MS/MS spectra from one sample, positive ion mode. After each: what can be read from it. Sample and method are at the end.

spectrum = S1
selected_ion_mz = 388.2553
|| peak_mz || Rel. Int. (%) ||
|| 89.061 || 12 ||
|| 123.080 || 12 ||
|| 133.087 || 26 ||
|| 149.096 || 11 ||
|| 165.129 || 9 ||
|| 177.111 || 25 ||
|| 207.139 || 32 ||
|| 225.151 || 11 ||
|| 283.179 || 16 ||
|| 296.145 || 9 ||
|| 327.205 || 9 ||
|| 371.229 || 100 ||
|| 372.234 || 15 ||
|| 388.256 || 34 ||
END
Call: Likely Octaethylene glycol, OCCOCCOCCOCCOCCOCCOCCOCCO (C16H34O9, [M+NH4]+). Estimated probability 0.79. Retention 154 s.
Assigned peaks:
- m/z 388.256 precursor
- m/z 371.229 C16H35O9+ (NH3 lost)
- m/z 327.205 C14H31O8+ (*OCCOCCOCCOCCOCCOCCOCCO)
- m/z 207.139 C13H19O2+
- m/z 177.111 C8H17O4+ (*CCOCCOCCOCCO)
- m/z 165.129 C11H17O+
- m/z 149.096 C10H13O+
- m/z 133.087 C6H13O3+ (*CCOCCOCCO)
- m/z 123.080 C8H11O+
- m/z 89.061 C4H9O2+ (*CCOCCO)
Candidates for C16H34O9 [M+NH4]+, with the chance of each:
- Octaethylene glycol, OCCOCCOCCOCCOCCOCCOCCOCCO 79%
- other 21%

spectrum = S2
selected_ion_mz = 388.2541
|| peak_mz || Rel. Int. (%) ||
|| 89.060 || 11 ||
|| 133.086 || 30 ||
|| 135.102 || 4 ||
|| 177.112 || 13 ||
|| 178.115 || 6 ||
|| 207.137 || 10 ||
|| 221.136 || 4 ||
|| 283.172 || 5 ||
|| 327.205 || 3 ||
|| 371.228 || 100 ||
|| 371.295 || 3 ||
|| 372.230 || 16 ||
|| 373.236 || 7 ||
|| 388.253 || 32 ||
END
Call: Likely Octaethylene glycol, OCCOCCOCCOCCOCCOCCOCCOCCO (C16H34O9, [M+NH4]+). Estimated probability 0.85. Retention 156 s.
Assigned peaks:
- m/z 388.253 precursor
- m/z 371.228 C16H35O9+ (NH3 lost)
- m/z 207.137 C13H19O2+
- m/z 177.112 C8H17O4+ (*CCOCCOCCOCCO)
- m/z 133.086 C6H13O3+ (*CCOCCOCCO)
- m/z 89.060 C4H9O2+ (*CCOCCO)
Candidates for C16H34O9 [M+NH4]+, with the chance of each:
- Octaethylene glycol, OCCOCCOCCOCCOCCOCCOCCOCCO 85%
- other 15%

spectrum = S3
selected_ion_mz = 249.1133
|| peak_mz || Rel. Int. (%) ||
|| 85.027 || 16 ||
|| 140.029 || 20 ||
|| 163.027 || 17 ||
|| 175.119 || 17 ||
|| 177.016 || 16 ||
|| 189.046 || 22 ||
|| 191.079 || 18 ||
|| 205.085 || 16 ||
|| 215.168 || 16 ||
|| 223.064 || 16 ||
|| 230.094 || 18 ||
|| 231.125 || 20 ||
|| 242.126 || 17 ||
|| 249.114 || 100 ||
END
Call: Best ion formula, uncertain: C14H17O4+. This scan alone may not settle the call. Much of the strong signal is not assigned to this ion. Retention 162 s.

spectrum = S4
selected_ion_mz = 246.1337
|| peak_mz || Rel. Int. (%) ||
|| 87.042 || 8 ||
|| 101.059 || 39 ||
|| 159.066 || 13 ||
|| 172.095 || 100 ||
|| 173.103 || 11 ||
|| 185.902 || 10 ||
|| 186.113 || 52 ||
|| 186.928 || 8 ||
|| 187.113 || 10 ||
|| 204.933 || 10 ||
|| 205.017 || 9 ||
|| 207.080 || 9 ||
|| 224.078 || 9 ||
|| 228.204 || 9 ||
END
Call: Best ion formula, uncertain: C11H20NO5+. Retention 182 s.

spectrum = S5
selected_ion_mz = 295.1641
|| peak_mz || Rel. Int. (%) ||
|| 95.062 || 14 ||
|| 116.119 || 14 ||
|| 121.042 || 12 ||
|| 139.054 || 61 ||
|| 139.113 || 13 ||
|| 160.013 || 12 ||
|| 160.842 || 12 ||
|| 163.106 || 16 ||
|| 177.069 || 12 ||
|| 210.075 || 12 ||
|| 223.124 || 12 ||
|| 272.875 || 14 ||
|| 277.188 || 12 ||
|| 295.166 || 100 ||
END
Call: Small ions: 116.119 C5H14N3+, 95.062 C5H7N2+. No confident formula. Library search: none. Retention 192 s.

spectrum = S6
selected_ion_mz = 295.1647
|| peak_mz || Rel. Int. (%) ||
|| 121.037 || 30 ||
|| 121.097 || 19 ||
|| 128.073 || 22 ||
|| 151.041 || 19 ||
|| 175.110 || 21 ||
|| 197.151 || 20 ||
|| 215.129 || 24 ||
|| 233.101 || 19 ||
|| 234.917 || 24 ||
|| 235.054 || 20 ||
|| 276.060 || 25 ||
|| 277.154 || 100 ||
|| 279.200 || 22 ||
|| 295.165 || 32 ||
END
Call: Best ion formula, uncertain: C15H23N2O4+. The call may need more than this one scan. Retention 206 s.

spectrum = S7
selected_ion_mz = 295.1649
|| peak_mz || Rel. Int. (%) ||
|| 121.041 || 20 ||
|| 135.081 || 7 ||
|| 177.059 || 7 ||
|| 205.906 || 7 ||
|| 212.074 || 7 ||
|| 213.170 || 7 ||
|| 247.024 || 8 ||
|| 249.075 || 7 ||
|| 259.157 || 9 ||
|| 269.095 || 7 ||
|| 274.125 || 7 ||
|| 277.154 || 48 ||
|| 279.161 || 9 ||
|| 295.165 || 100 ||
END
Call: Mass differences fit H2O to 277.154. Candidate ion formulas, none certain: C15H23N2O4+ (46% of fragment height). The first would be C15H22N2O4 as [M+H]+. Under C15H23N2O4+: fragments: 277.154 C15H21N2O3+, 135.081 C9H11O+, 121.041 C6H5N2O+. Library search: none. Retention 210 s.

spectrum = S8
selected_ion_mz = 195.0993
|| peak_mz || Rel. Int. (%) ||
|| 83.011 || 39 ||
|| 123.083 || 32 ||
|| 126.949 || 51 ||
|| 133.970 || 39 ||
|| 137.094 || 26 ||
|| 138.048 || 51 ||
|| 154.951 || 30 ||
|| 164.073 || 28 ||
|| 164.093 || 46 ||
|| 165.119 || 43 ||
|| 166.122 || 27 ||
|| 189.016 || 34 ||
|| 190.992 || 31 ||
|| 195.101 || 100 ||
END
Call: Best ion formula, uncertain: C9H16NaO3+. This ion alone may not settle the call. Much of the strong signal is not assigned to this ion. Retention 210 s.

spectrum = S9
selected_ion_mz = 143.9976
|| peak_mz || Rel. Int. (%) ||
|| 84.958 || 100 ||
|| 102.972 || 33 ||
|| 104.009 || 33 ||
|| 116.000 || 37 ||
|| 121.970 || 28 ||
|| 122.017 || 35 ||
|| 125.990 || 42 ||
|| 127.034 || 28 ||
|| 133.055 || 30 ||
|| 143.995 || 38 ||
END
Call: Likely inorganic or metal-containing ion. This scan alone may not settle the call. Estimated probability 0.71. Retention 226 s.

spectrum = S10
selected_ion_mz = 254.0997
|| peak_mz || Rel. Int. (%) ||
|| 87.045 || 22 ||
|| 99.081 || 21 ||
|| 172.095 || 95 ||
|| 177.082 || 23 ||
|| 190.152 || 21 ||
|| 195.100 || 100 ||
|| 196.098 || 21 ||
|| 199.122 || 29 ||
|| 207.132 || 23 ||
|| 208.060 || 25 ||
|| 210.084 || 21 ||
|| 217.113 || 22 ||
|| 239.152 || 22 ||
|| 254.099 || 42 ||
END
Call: Best ion formula, uncertain: C10H17NNaO5+. This ion alone may not settle the call. Estimated probability 0.52. Retention 231 s.
Assigned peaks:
- m/z 254.099 precursor
- m/z 208.060 C8H11NNaO4+ (C2H6O lost)
- m/z 196.098 C10H14NO3+ (H3NaO2 lost)
- m/z 195.100 C9H16NaO3+ (CHNO2 lost)
- m/z 172.095 C6H15NNaO3+ (C4H2O2 lost)
- m/z 99.081 C6H11O+
- m/z 87.045 C4H7O2+

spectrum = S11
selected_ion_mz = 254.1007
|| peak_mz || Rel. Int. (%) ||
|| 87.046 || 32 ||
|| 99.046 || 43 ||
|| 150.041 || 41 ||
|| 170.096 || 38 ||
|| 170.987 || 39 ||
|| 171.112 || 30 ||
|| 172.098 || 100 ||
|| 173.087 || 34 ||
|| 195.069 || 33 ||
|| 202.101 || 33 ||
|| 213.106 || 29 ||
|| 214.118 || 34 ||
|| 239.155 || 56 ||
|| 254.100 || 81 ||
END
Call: Best ion formula, uncertain: C10H17NNaO5+. This ion alone may not settle the call. Much of the strong signal is not assigned to this ion. Retention 237 s.

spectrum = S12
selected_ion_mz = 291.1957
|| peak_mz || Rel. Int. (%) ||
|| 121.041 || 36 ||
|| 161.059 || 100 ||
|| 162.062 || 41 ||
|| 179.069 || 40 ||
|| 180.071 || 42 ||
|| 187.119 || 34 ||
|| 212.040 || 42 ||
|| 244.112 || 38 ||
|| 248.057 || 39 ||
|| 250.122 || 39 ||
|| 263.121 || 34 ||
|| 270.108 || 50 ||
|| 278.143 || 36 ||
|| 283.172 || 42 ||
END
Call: Best ion formula, uncertain: C18H27O3+. Much of the strong signal is not assigned to this ion. Retention 240 s.

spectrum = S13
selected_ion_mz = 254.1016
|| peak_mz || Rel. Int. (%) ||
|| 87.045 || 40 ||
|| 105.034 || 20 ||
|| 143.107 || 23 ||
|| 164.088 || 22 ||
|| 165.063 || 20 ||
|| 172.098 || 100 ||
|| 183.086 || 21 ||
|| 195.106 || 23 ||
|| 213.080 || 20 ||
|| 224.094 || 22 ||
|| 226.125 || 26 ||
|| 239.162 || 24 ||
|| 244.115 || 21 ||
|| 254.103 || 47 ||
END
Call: Small ions: 87.045 C4H7O2+. Candidate ion formulas, none certain: C12H16NO5+ (40% of fragment height). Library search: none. Retention 252 s.

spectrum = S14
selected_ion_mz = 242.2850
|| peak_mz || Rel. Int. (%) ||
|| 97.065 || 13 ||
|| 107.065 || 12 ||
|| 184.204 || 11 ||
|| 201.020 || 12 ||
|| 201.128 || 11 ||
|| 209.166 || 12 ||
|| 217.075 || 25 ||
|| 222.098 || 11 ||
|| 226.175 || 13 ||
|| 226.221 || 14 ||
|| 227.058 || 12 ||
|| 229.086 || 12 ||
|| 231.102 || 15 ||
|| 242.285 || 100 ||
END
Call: Best ion formula, uncertain: C16H36N+. Much of the strong signal is not assigned to this ion. Retention 255 s.

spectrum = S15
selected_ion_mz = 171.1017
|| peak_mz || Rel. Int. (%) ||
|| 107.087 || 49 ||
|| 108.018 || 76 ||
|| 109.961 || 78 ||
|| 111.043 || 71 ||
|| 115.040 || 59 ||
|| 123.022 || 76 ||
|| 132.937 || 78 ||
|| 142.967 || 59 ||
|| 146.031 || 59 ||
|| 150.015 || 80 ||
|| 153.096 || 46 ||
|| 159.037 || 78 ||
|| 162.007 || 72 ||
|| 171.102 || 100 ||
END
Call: The ion is C9H15O3+. This scan alone may not settle the call. Much of the strong signal is not assigned to this ion. Retention 256 s.

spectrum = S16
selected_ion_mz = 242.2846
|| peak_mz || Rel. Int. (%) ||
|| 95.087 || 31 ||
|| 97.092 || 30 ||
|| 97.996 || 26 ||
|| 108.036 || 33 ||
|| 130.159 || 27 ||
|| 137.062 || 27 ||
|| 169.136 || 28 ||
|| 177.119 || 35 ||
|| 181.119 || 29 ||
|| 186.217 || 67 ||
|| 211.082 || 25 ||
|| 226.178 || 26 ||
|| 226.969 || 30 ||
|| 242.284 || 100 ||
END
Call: Best ion formula, uncertain: C16H36N+. Much of the strong signal is not assigned to this ion. Retention 266 s.

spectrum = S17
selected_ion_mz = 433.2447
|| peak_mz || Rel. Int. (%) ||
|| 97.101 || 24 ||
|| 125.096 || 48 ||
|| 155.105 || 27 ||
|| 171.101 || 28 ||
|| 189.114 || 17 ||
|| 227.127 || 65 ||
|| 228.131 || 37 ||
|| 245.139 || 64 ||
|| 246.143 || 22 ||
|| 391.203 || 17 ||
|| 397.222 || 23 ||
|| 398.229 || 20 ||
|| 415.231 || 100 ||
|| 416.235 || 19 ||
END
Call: Best ion formula, uncertain: C21H37O9+. Estimated probability 0.58. Retention 268 s.
Assigned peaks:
- m/z 415.231 C21H35O8+ (H2O lost)
- m/z 397.222 C21H33O7+ (2 H2O lost)
- m/z 245.139 C12H21O5+
- m/z 227.127 C12H19O4+
- m/z 189.114 C9H17O4+
- m/z 171.101 C9H15O3+
- m/z 125.096 C8H13O+
- m/z 97.101 C7H13+

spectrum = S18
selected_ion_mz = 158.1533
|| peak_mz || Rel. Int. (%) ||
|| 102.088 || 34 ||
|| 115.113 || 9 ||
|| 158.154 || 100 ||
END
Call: Best ion formula, uncertain: C9H20NO+. This scan alone may not settle the call. Retention 269 s.

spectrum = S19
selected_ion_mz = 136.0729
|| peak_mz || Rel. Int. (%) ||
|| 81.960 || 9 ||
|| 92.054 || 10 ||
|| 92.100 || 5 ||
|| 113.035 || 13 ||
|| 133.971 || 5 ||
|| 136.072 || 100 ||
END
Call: Best ion formula, uncertain: C6H11NNaO+. This scan alone may not settle the call. Retention 270 s.

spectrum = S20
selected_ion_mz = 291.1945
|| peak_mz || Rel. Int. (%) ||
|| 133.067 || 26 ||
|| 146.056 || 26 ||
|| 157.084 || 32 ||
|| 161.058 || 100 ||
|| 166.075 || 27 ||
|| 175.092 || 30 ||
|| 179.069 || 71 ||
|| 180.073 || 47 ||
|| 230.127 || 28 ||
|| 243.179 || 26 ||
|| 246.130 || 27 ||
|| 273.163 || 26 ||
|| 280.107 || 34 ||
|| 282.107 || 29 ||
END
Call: The ion is C18H27O3+. This scan alone may not settle the call. Much of the strong signal is not assigned to this ion. Retention 271 s.

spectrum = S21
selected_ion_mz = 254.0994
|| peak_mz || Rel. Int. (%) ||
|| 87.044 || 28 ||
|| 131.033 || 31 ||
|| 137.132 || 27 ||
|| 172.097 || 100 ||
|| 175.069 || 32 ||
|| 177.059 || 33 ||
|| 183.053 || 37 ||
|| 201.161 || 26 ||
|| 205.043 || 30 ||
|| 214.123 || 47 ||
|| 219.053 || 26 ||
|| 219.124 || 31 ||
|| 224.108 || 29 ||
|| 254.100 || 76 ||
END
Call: Small ions: 87.044 C4H7O2+. No confident formula. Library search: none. Retention 282 s.

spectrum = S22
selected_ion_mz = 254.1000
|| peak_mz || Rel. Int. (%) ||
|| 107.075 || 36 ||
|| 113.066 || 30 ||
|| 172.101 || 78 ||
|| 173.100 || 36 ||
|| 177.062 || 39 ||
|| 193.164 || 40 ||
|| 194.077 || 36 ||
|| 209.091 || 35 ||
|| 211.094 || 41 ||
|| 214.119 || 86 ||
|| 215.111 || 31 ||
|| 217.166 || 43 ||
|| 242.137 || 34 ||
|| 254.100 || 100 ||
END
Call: Mass differences fit HNCO to 211.094. No confident formula. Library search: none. Retention 284 s.

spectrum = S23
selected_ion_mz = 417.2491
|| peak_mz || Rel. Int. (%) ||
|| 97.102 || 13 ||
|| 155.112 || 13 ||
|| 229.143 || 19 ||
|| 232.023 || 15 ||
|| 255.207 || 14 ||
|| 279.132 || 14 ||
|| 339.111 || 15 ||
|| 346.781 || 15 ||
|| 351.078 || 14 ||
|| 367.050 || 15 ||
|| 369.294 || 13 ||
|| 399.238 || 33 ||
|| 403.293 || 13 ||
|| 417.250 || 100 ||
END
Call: Best ion formula, uncertain: C21H37O8+. Much of the strong signal is not assigned to this ion. Retention 285 s.

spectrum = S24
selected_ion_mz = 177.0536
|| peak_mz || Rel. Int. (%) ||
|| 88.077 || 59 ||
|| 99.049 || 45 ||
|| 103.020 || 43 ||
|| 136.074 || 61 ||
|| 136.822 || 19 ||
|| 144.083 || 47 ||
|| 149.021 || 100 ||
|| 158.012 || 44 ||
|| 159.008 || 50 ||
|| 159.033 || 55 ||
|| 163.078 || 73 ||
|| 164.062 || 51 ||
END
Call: Best ion formula, uncertain: C10H9O3+. This scan alone may not settle the call. Much of the strong signal is not assigned to this ion. Retention 292 s.

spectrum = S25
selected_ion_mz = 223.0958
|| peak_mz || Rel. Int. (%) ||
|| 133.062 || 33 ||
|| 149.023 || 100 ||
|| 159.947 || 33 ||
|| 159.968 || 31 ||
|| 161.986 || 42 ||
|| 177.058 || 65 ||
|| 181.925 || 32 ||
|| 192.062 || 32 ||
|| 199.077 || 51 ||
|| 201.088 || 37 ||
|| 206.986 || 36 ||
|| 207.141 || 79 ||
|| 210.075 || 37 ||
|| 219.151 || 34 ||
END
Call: The ion is C12H15O4+. This scan alone may not settle the call. Much of the strong signal is not assigned to this ion. Retention 295 s.

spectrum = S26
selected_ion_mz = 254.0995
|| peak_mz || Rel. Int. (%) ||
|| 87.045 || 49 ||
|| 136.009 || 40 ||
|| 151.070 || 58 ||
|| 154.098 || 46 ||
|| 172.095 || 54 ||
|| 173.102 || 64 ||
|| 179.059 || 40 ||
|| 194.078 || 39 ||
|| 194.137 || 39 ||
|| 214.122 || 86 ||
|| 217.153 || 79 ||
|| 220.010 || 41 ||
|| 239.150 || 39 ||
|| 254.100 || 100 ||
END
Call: Mass differences fit C2H4O2 to 194.078. Small ions: 87.045 C4H7O2+. No confident formula. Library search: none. Retention 298 s.

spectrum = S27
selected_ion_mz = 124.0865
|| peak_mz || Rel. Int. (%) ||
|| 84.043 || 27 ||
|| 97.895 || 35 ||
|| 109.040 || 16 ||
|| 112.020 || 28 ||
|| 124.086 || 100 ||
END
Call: The ion is C6H10N3+. This scan alone may not settle the call. Retention 304 s.

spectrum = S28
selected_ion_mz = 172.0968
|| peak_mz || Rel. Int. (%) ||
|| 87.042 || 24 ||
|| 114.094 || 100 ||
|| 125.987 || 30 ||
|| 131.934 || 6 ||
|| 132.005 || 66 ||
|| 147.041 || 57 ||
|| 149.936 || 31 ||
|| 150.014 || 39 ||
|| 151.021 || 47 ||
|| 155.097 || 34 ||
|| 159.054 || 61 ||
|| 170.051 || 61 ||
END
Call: Best ion formula, uncertain: C8H14NO3+. This scan alone may not settle the call. Much of the strong signal is not assigned to this ion. Retention 308 s.

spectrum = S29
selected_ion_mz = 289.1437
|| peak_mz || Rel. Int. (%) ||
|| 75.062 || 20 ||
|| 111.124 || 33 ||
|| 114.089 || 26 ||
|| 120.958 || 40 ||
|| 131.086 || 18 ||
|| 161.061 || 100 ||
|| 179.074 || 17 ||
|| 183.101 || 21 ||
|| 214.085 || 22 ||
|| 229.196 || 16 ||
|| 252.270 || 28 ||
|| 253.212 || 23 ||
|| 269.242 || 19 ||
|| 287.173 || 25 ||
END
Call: Best ion formula, uncertain: C17H21O4+. Retention 325 s.

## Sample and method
Species: Homo sapiens
Acquired on: maXis
Preparation in this study: Skin swabs extracted; C18 reversed-phase LC-MS/MS, positive mode, maXis qTOF.
Method: C18 reversed-phase, positive mode, maXis
Material: skin swab
Study: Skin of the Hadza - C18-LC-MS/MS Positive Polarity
